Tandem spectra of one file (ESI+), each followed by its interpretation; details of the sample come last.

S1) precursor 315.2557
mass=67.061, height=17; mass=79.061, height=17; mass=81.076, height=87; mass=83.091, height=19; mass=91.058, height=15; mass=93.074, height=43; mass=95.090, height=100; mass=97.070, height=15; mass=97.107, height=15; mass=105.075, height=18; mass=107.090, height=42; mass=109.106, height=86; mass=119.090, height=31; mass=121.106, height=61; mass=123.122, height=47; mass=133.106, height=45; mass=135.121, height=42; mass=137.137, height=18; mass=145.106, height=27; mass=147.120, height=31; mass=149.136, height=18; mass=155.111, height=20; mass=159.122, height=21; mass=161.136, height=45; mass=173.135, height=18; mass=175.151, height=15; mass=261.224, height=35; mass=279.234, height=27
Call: Ion C18H35O4+, likely [M+H]+ of C18H34O4; structure open. Some main peaks are unassigned, so the spectrum may be mixed. Eluted at 5.8 min.

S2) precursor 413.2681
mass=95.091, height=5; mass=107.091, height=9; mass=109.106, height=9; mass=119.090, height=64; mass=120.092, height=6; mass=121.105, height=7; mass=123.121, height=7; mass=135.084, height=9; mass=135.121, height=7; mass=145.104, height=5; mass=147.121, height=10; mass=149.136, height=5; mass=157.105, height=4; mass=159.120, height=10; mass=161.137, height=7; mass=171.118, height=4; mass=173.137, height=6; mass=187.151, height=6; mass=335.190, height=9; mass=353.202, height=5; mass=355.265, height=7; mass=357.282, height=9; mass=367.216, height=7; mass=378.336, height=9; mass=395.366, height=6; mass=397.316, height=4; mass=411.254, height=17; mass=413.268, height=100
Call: Ion C24H38NaO4+, likely [M+Na]+ of C24H38O4; structure open. Eluted at 5.9 min.

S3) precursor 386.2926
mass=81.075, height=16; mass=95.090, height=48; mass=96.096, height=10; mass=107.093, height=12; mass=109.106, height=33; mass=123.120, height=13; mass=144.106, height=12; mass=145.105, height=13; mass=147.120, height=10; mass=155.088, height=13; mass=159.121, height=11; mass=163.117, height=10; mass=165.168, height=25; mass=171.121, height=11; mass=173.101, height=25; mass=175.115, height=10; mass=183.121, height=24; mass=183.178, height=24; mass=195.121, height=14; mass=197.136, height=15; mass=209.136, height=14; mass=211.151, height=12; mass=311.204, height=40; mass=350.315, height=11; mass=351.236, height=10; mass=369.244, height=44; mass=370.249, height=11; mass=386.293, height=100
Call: Best ion formula, uncertain: C21H40NO5+. This scan alone may not settle the call. Some main peaks are unassigned, so the spectrum may be mixed. Eluted at 5.5 min.

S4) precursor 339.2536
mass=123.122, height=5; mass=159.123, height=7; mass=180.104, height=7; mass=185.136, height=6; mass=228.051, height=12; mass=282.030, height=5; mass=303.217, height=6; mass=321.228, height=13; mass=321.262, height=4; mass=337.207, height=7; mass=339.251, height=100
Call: The ion is C18H36NaO4+. Another ion of the same compound would help confirm this. Eluted at 5.6 min.

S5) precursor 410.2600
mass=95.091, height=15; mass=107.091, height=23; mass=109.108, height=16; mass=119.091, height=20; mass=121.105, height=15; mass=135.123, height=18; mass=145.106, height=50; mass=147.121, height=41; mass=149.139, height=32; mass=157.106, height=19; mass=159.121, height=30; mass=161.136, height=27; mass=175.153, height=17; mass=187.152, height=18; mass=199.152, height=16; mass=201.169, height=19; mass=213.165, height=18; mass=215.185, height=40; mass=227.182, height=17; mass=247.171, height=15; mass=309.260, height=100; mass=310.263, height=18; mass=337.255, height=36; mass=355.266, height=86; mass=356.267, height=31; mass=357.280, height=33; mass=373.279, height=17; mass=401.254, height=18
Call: Formula: undetermined. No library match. Eluted at 5.9 min.

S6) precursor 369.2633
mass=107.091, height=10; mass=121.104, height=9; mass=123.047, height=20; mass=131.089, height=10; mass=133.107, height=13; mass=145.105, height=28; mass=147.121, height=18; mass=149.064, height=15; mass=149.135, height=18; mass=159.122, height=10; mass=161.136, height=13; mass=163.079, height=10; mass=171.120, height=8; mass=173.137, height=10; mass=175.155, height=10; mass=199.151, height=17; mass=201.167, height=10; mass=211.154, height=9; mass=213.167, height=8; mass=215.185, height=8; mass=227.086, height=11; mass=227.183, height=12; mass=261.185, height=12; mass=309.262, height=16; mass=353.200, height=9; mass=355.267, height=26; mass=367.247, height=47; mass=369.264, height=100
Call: Best ion formula, uncertain: C21H37O5+. This scan alone may not settle the call. Eluted at 5.8 min.

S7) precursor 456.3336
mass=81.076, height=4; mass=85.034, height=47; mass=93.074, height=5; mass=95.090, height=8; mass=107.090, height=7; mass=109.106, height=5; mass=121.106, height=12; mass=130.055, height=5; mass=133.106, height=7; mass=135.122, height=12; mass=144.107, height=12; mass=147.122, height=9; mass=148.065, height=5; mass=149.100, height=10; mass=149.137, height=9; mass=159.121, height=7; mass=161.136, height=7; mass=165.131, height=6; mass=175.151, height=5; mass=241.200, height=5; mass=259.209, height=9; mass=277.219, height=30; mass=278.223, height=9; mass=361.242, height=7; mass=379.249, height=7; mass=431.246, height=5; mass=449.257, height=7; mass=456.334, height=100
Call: Best ion formula, uncertain: C25H46NO6+. Eluted at 5.6 min.

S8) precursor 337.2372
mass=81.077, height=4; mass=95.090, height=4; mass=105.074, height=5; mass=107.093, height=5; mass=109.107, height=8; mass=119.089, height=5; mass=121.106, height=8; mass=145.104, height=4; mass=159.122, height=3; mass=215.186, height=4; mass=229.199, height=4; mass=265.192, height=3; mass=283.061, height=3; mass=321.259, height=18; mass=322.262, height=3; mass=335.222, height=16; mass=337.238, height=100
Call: Best ion formula, uncertain: C20H33O4+. This scan alone may not settle the call. Eluted at 5.8 min.

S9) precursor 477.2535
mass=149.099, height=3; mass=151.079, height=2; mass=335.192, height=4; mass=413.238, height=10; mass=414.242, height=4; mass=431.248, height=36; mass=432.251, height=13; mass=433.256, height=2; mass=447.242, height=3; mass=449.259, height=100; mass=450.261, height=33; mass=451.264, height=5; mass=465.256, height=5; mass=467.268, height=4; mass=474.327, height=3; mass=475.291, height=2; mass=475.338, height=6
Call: Losses from the precursor: CO to 449.259, CH2O2 to 431.248. Formula: undetermined. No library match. Eluted at 5.6 min.

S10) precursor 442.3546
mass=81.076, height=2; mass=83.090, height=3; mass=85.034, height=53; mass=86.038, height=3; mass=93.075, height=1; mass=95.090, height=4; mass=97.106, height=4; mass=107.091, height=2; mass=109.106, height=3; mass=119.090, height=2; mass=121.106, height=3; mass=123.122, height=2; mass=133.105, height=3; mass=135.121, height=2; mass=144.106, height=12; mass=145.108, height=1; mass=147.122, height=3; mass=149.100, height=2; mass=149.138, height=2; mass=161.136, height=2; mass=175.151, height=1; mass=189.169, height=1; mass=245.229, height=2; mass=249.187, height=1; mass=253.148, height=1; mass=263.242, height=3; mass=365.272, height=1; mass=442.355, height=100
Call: Best ion formula, uncertain: C25H48NO5+. Eluted at 5.7 min.

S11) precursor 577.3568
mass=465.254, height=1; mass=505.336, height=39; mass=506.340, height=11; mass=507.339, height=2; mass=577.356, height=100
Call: Ion C27H54NaO11+, likely [M+Na]+ of C27H54O11; structure open. Likely class: Organooxygen compounds. Another ion of the same compound would help confirm this. Confidence 0.88. Eluted at 5.4 min.

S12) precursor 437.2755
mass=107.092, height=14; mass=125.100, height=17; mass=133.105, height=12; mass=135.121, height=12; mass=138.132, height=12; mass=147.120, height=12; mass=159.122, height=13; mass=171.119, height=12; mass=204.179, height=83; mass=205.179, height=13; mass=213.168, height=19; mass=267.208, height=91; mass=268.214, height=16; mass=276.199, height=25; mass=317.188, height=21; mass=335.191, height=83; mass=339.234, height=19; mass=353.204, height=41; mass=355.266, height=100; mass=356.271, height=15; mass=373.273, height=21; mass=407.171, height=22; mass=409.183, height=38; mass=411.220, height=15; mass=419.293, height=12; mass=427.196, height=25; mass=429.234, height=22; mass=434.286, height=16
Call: Fragments with one fitting formula: 171.119 C13H15+. Formula: undetermined. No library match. Eluted at 5.4 min.

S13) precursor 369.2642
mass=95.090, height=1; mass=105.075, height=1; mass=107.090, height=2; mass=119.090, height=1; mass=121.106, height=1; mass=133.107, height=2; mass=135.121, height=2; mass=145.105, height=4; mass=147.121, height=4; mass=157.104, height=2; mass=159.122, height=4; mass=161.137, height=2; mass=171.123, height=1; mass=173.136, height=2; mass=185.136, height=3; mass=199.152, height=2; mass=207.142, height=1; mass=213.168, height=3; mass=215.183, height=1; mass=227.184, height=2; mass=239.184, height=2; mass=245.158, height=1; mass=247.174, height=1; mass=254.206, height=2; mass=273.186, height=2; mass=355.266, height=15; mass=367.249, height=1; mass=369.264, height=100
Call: Best ion formula, uncertain: C21H37O5+. Another ion of the same compound would help confirm this. Eluted at 5.5 min.

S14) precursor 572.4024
mass=103.081, height=9; mass=117.095, height=3; mass=131.074, height=46; mass=132.079, height=5; mass=142.944, height=3; mass=175.139, height=2; mass=189.117, height=4; mass=447.295, height=2; mass=455.310, height=2; mass=465.254, height=2; mass=471.280, height=2; mass=505.336, height=100 = C26H49O9+; mass=569.247, height=4; mass=570.252, height=2
Call: The ion is C27H58NO11+. Likely class: Organooxygen compounds. This scan alone may not settle the call. Confidence 0.96. Eluted at 5.5 min.

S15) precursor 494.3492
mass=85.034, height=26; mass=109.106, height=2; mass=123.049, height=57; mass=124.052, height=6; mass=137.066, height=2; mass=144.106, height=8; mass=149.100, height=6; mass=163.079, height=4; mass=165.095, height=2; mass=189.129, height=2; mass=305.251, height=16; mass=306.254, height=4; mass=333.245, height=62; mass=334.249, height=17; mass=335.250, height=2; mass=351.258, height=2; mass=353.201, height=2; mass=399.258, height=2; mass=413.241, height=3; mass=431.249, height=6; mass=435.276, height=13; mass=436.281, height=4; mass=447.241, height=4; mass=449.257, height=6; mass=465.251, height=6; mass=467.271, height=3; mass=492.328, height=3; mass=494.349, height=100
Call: Best ion formula, uncertain: C28H48NO6+. Eluted at 5.7 min.

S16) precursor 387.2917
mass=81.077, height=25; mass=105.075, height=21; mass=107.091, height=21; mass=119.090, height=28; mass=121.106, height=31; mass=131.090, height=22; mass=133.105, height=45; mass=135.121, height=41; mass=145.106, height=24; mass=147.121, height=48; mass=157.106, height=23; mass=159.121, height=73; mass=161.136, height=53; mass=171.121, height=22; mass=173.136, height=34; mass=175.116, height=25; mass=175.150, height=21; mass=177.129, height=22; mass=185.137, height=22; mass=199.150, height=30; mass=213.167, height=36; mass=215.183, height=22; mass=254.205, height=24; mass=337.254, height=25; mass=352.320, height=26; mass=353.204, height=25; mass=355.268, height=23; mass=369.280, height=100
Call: The ion is C25H39O3+. This scan alone may not settle the call. Some main peaks are unassigned, so the spectrum may be mixed. Eluted at 5.7 min.

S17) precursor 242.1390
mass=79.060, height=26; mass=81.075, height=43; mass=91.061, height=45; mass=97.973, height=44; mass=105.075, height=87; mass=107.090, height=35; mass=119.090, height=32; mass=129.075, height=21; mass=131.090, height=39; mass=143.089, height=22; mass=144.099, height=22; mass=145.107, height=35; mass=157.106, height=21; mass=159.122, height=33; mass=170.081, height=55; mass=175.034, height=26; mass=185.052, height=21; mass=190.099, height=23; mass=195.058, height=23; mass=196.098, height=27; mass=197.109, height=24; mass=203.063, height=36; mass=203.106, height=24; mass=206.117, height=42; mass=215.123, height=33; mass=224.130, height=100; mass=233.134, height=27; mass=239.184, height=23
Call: Best ion formula, uncertain: C12H20NO4+. This scan alone may not settle the call. Some main peaks are unassigned, so the spectrum may be mixed. Eluted at 5.4 min.

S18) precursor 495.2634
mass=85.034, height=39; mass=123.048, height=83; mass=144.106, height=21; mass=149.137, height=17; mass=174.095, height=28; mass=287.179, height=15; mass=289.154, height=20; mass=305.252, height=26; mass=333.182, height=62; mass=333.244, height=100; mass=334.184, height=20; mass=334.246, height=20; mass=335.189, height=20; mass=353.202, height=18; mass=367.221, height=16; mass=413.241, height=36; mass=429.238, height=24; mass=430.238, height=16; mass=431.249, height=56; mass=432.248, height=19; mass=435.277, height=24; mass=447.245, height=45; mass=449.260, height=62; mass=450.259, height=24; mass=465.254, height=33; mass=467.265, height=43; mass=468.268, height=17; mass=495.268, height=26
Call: Losses from the precursor: CH2O to 465.254, CH2O2 to 449.260, CH2O2 + H2O to 431.249. Formula: undetermined. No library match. Eluted at 5.8 min.

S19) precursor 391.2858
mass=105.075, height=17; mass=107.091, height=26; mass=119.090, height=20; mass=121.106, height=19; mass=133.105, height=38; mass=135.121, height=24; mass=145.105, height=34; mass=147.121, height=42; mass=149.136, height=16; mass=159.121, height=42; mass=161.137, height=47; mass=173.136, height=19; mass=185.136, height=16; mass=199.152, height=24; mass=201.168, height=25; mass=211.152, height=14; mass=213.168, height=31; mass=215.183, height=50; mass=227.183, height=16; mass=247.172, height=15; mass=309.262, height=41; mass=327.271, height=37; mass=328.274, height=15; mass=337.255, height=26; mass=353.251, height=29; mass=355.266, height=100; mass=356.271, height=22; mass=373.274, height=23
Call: The ion is C24H39O4+. This scan alone may not settle the call. Some main peaks are unassigned, so the spectrum may be mixed. Eluted at 5.6 min.

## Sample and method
Organism or sample type: Mus musculus
Mass spectrometer: impact
This injection: extract: 50% methanol; health: Chagas disease (infected); material: feces; treatment: Trypanosoma cruzi infection (CL+Luc); infection phase: post; time: day 24 post-infection; latitude and longitude as deposited: 32.84 N, 117.26 W; method: LC-MS C18 positive ESI, maXis Impact
Accession: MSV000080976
